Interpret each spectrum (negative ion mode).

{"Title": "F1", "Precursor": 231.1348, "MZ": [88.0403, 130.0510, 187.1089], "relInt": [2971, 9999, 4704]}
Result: Fragment formulas: 187.1089 C8H15N2O3-, 130.0510 C5H8NO3-, 88.0403 C3H6NO2-. Likely formula C10H20N2O4 ([M-H]-, ion C10H19N2O4-).

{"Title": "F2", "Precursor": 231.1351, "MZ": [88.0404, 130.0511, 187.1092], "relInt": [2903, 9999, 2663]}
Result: Assigned ions: 187.1092 C8H15N2O3-, 130.0511 C5H8NO3-, 88.0404 C3H6NO2-. Likely formula C10H20N2O4 ([M-H]-, ion C10H19N2O4-).

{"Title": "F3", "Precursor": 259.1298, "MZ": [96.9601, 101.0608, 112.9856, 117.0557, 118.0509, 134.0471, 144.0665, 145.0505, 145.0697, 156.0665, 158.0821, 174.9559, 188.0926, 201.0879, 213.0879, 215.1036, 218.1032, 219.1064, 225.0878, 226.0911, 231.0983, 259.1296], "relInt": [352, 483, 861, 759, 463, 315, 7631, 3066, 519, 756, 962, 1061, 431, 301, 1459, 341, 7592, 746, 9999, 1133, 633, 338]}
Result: Mass differences fit C2H6O to 213.0879. Fragments with one fitting formula: 158.0821 C7H12NO3-, 156.0665 C7H10NO3-, 145.0505 C6H9O4-, 144.0665 C6H10NO3-, 117.0557 C5H9O3-.
